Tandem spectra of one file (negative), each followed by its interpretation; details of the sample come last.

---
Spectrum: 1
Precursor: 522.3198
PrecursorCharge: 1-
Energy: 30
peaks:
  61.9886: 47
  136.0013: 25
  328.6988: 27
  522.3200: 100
Ion formula probably C25H49NO8P-. A better scan would help confirm this. Eluted at 4.1 min.

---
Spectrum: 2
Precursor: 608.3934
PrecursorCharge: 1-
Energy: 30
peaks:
  102.1299: 9
  224.0698: 18  # C7H15NO5P-
  309.2797: 100  # C20H37O2-
  419.9394: 9
  494.2041: 9
  534.3525: 50
Ion formula probably C30H59NO9P-. A better scan would help confirm this. Estimated probability 0.72. Eluted at 4.1 min.

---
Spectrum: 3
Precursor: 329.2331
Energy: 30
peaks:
  59.0140: 100  # C2H3O2-
  87.0089: 49  # C3H3O3-
  143.0705: 29  # C7H11O3-
  147.8518: 26
  149.1686: 24
  301.3706: 25
Ion formula C18H33O5-; adduct and structure open. A better scan would help confirm this. Estimated probability 0.90. The spectrum may be mixed. Eluted at 4.1 min.

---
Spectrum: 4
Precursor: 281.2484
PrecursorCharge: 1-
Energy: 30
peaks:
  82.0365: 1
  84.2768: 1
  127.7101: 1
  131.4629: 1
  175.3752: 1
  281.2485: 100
Ion formula probably C18H33O2-. A better scan would help confirm this. Eluted at 4.1 min.

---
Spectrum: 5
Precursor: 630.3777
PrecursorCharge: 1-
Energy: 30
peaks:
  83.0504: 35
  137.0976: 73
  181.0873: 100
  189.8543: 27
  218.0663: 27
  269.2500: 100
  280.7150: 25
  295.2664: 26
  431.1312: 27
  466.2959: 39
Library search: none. Formula: undetermined. Eluted at 4.1 min.

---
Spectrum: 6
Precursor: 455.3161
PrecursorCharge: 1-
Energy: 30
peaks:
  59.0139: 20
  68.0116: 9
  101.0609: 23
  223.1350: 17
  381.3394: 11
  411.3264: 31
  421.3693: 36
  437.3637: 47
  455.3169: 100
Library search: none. Formula: undetermined. Mass differences fit CO2 to 411.3264. The spectrum may be mixed. Eluted at 4.1 min.

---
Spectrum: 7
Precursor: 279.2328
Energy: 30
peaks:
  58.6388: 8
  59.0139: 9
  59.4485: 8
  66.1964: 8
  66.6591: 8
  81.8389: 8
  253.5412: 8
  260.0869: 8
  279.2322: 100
Ion formula C18H31O2-; adduct and structure open. This ion alone may not settle the call. Eluted at 4.1 min.

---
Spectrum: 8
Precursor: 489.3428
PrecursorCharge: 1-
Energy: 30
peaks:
  59.0138: 100  # C2H3O2-
  60.9003: 2
  87.0092: 3
  143.8868: 2
  252.0974: 2
  281.2490: 25  # C18H33O2-
Ion formula probably C26H49O8-. A better scan would help confirm this. Estimated probability 0.77. Eluted at 4.1 min.

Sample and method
Sample origin: Caenorhabditis elegans
Instrument: Thermo Orbitrap ID-X Tribrid
Study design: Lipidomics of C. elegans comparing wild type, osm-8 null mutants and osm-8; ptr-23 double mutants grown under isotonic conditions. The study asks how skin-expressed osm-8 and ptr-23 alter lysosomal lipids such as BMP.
Sample: method: negative mode lipidomics, C18; material: whole worms (day 1 adults); genotype: osm-8(dr170) ptr-23(dr180) double mutant; time: day 1 adult; medium: NGM plates with OP50, 51 mM NaCl
Title: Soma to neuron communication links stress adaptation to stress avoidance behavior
